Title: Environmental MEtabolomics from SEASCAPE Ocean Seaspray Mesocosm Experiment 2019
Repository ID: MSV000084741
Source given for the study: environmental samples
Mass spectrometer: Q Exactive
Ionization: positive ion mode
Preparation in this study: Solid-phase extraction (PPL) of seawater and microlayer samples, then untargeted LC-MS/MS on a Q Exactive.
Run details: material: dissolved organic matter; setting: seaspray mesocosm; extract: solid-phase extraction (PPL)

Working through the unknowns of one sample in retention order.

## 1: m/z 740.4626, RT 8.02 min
64.0066 5
87.0439 12 "C4H7O2+"
89.0594 100 "C4H9O2+ from *CCOCCO"
107.0698 9 "C4H11O3+ from *OCCOCCO"
120.0161 5
123.0364 5
126.0431 5
133.0856 47 "C6H13O3+ from *CCOCCOCCO"
147.0785 5
177.1112 10 "C8H17O4+ from *CCOCCOCCOCCO"
185.1657 5
204.8384 6
236.1595 5
246.0826 5
268.8326 5
313.0590 6
359.2384 4
371.3750 5
411.0524 6
537.5062 5
554.9016 5
617.6033 5
-> [M+NH4]+ of C32H66O17, probably HO-PEG16-OH, OCCOCCOCCOCCOCCOCCOCCOCCOCCOCCOCCOCCOCCOCCOCCOCCO. Likely class: Organooxygen compounds.
Possible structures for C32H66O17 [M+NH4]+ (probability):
- HO-PEG16-OH, OCCOCCOCCOCCOCCOCCOCCOCCOCCOCCOCCOCCOCCOCCOCCOCCO: 0.80
- something else: 0.20

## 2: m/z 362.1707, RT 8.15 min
75.0438 4 "C3H7O2+"
106.0286 6 "C6H4NO+"
123.0552 4 "C6H7N2O+"
124.0392 4 "C6H6NO2+"
136.1121 13 "C9H14N+"
151.0502 9 "C7H7N2O2+"
165.0659 6 "C8H9N2O2+ (loss of C10H15NO3)"
180.1019 100 "C10H14NO2+ (loss of C8H10N2O3)"
181.1053 9
182.1174 5 "C10H16NO2+ (loss of C8H8N2O3)"
183.0763 11 "C8H11N2O3+ (loss of C10H13NO2)"
213.0897 4 "C14H13O2+ (loss of C4H11N3O3)"
213.1387 7 "C14H17N2+ (loss of C4H7NO5)"
230.1651 5 "C14H20N3+ (loss of C4H4O5)"
241.1338 20 "C15H17N2O+ (loss of C3H7NO4)"
256.1444 5 "C15H18N3O+ (loss of C3H6O4)"
258.1601 15 "C15H20N3O+ (loss of C3H4O4)"
259.0952 8 "C15H15O4+ (loss of C3H9N3O)"
284.1393 11 "C16H18N3O2+ (loss of C2H6O3)"
285.1216 6
302.1500 61 "C16H20N3O3+ (loss of C2H4O2)"
303.1534 9
-> Best ion formula, uncertain: C18H24N3O5+.

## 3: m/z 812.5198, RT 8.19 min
87.0438 20 "C4H7O2+"
89.0595 100 "C4H9O2+"
90.0623 3
95.9494 2
103.0389 12 "C4H7O3+"
107.0698 6 "C4H11O3+"
110.0030 2
117.0903 4
122.0703 4
131.0693 5 "C6H11O3+"
133.0857 57 "C6H13O3+"
152.8692 2
167.8888 2
177.1116 6 "C8H17O4+"
237.2961 2
334.2559 2
335.0348 2
379.9253 2
444.4187 2
500.8144 2
509.7461 2
549.2254 2
-> Ion C36H78NO18+, likely [M+NH4]+ of C36H74O18; structure open. Likely class: Organooxygen compounds.
Possible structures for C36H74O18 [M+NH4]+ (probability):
- CCC(COCCOCCOCCOCCOCCO)(COCCOCCOCCOCCOCCO)COCCOCCOCCOCCOCCO: 0.30
- CCC(COCCOCCOCCOCCO)(COCCOCCOCCOCCO)COCCOCCOCCOCCOCCOCCOCCO (in silico): 0.05
- CCC(CO)(COCCOCCOCCOCCOCCOCCOCCO)COCCOCCOCCOCCOCCOCCOCCOCCO (in silico): 0.04
- something else: 0.61

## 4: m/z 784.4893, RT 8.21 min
67.0681 1
87.0438 18 "C4H7O2+"
89.0595 100 "C4H9O2+ from *CCOCCO"
96.9786 1
102.9983 1
107.0700 7 "C4H11O3+ from *OCCOCCO"
114.0816 1
117.0904 2
130.0854 1
131.0704 4
133.0859 50 "C6H13O3+ from *CCOCCOCCO"
149.1174 1
151.1496 1
177.1114 5 "C8H17O4+ from *CCOCCOCCOCCO"
183.9758 1
260.7473 1
392.2595 1
460.6759 1
624.7467 1
651.0835 1
698.5260 1
-> [M+NH4]+ of C34H70O18, probably HO-PEG17-OH, OCCOCCOCCOCCOCCOCCOCCOCCOCCOCCOCCOCCOCCOCCOCCOCCOCCO. Likely class: Organooxygen compounds.
Possible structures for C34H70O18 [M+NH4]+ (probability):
- HO-PEG17-OH, OCCOCCOCCOCCOCCOCCOCCOCCOCCOCCOCCOCCOCCOCCOCCOCCOCCO: 0.87
- something else: 0.13

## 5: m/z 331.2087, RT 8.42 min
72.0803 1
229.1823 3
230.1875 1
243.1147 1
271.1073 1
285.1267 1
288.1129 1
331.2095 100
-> The ion is C15H32NaO6+. This ion alone may not settle the call.

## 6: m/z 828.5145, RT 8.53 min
84.1174 2
87.0437 25 "C4H7O2+"
89.0594 100 "C4H9O2+"
107.0693 2
114.0932 4
117.0903 5 "C6H13O2+"
131.0697 6 "C6H11O3+"
133.0856 59 "C6H13O3+"
159.0892 2
162.0347 4
177.1114 7 "C8H17O4+"
213.9489 2
215.7829 2
228.7770 2
291.2727 2
382.3405 2
393.1531 2
447.8344 3
566.4155 2
634.4468 2
707.9340 3
728.3458 2
-> Tentatively OCCOCCOCCOCCOCCOCCOCCOCCOCCOCCOCCOCCOCCOCCOCCOCCOCCOCCO (C36H74O19, [M+NH4]+). Likely class: Organooxygen compounds.
Possible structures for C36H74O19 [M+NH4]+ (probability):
- OCCOCCOCCOCCOCCOCCOCCOCCOCCOCCOCCOCCOCCOCCOCCOCCOCCOCCO: 0.69
- something else: 0.31

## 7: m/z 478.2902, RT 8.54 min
102.0660 11 "C3H8N3O+"
217.1229 1
341.2111 1
418.2590 3
434.3013 1
436.2697 3
437.2726 1
442.2709 1
443.2527 4 "C25H35N2O5+ (loss of H2O + NH3)"
444.2558 1
460.2806 92 "C25H38N3O5+ (loss of H2O)"
461.2839 26
462.2870 2
478.2910 100 "C25H40N3O6+ precursor"
-> Ion C25H40N3O6+, likely [M+H]+ of C25H39N3O6; structure open.

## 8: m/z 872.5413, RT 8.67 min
55.0436 4
87.0438 28 "C4H7O2+"
89.0595 100 "C4H9O2+ from *CCOCCO"
107.0692 7 "C4H11O3+ from *OCCOCCO"
113.0580 5
131.0694 5 "C6H11O3+"
133.0857 61 "C6H13O3+ from *CCOCCOCCO"
177.1105 6
-> [M+NH4]+ of C38H78O20, probably OCCOCCOCCOCCOCCOCCOCCOCCOCCOCCOCCOCCOCCOCCOCCOCCOCCOCCOCCO. Likely class: Organooxygen compounds.
Possible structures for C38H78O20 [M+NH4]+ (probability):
- OCCOCCOCCOCCOCCOCCOCCOCCOCCOCCOCCOCCOCCOCCOCCOCCOCCOCCOCCO: 0.73
- something else: 0.27

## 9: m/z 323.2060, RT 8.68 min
59.0489 77 "C3H7O+"
69.0696 18 "C5H9+"
100.0754 10
101.0593 15 "C5H9O2+"
103.0752 21 "C5H11O2+"
117.1020 23
118.0860 13
118.1055 10
130.0858 15
131.0703 100 "C6H11O3+ (loss of C9H20O4)"
133.1011 8 "C10H13+ (loss of C5H18O7)"
157.1017 8 "C12H13+ (loss of C3H18O7)"
184.1332 19
186.1494 9
189.0909 8
189.1279 8 "C13H17O+ (loss of C2H14O6)"
217.1223 8
245.1180 11
254.2112 9
259.1324 9
263.1282 8
305.1385 8
-> Ion C15H31O7+, likely [M+H]+ of C15H30O7; structure open.

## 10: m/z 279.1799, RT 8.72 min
59.0490 4
73.0645 100 "C4H9O+"
85.0644 3
87.0438 20 "C4H7O2+ (loss of C9H20O4)"
107.0487 3
133.0646 6 "C9H9O+ (loss of C4H18O5)"
145.0858 48 "C7H13O3+ (loss of C6H14O3)"
173.0954 2
175.1116 7 "C12H15O+ (loss of CH12O5)"
177.0908 3
187.1113 2
191.1060 3
193.0127 2
201.1267 2
205.0852 2
205.1223 3
215.1056 3
219.0998 4
219.1369 9
233.1161 4
233.1494 2
261.1479 4
-> Ion C13H27O6+, likely [M+H]+ of C13H26O6; structure open.

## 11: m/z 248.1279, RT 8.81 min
55.0540 1
72.0441 3
83.0853 18 "C6H11+ from *C1CCCCC1"
100.1119 11 "C6H14N+ from *NC1CCCCC1"
105.0333 1
130.0287 3
148.0393 100 "C8H6NO2+ (loss of C6H12O)"
149.0232 78 "C8H5O3+ from *C(=O)c1ccccc1C(=O)O"
159.0804 2
161.0596 3
167.0341 1
203.0703 3
230.1174 16 "C14H16NO2+ (loss of H2O)"
248.1296 4 "C14H18NO3+ precursor"
-> [M+H]+ of C14H17NO3, probably 2-(cyclohexylcarbamoyl)benzoic acid, O=C(O)c1ccccc1C(=O)NC1CCCCC1. Likely class: Benzene and substituted derivatives.
Possible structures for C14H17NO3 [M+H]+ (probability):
- 2-(cyclohexylcarbamoyl)benzoic acid, O=C(O)c1ccccc1C(=O)NC1CCCCC1: 0.76
- something else: 0.24

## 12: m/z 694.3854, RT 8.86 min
59.0489 10 "C3H7O+"
87.0437 15 "C4H7O2+"
89.0593 10 "C4H9O2+"
103.0387 55 "C4H7O3+"
117.0544 100 "C5H9O3+"
131.0701 3
133.0858 7 "C6H13O3+"
147.0651 3
161.0804 5 "C7H13O4+"
-> Tentatively COC(=O)COCCOCCOCCOCCOCCOCCOCCOCCOCCOCCOCCOCCOCC(=O)O (C29H56O17, [M+NH4]+). Likely class: Carboxylic acids and derivatives.
Possible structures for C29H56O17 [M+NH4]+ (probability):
- COC(=O)COCCOCCOCCOCCOCCOCCOCCOCCOCCOCCOCCOCCOCC(=O)O: 0.62
- something else: 0.38

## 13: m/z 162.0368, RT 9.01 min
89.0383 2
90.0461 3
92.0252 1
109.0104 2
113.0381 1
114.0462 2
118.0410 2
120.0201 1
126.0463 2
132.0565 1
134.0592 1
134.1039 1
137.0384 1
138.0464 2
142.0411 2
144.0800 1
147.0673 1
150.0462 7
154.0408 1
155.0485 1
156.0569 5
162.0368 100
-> The ion is C9H8NS+. Possibly formed in the source.

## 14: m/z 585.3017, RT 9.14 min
110.0710 97 "C5H8N3+"
122.0710 18 "C6H8N3+"
147.0803 22 "C10H11O+"
166.0974 21 "C8H12N3O+"
168.0766 88 "C7H10N3O2+"
176.1067 76 "C11H14NO+"
187.1440 51 "C9H19N2O2+"
192.0765 16 "C9H10N3O2+"
195.0869 17
196.0714 100 "C8H10N3O3+"
206.1171 27 "C12H16NO2+"
234.1118 23 "C13H16NO3+"
235.1548 18 "C12H19N4O+"
239.1137 40 "C10H15N4O3+"
251.1134 24 "C11H15N4O3+"
253.0928 50 "C10H13N4O4+"
267.1087 18 "C11H15N4O4+"
279.1089 64 "C12H15N4O4+"
297.1191 90 "C12H17N4O5+"
343.1760 42 "C18H23N4O3+"
353.1604 17 "C19H21N4O3+"
364.1978 20 "C17H26N5O4+"
-> Ion C29H41N6O7+, likely [M+H]+ of C29H40N6O7; structure open. Likely class: Peptidomimetics.

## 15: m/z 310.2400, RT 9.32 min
69.0697 13 "C5H9+"
81.0697 11 "C6H9+"
91.0539 10 "C7H7+"
93.0696 15 "C7H9+"
95.0853 28 "C7H11+"
105.0691 11 "C8H9+"
107.0852 16 "C8H11+"
109.1009 22 "C8H13+"
110.0962 22 "C7H12N+"
119.0854 26 "C9H11+ (loss of C9H21NO3)"
121.1010 12 "C9H13+ (loss of C9H19NO3)"
133.1011 30 "C10H13+ (loss of C8H19NO3)"
135.1166 12 "C10H15+ (loss of C8H17NO3)"
147.1166 11 "C11H15+ (loss of C7H17NO3)"
215.1794 18 "C16H23+ (loss of C2H9NO3)"
239.1792 10 "C18H23+ (loss of H9NO3)"
264.1956 15 "C16H26NO2+ (loss of C2H6O)"
267.9604 13
274.2163 100 "C18H28NO+ (loss of 2 H2O)"
292.1905 12
292.2265 75 "C18H30NO2+ (loss of H2O)"
310.2364 32 "C18H32NO3+ precursor"
-> Best ion formula, uncertain: C18H32NO3+.
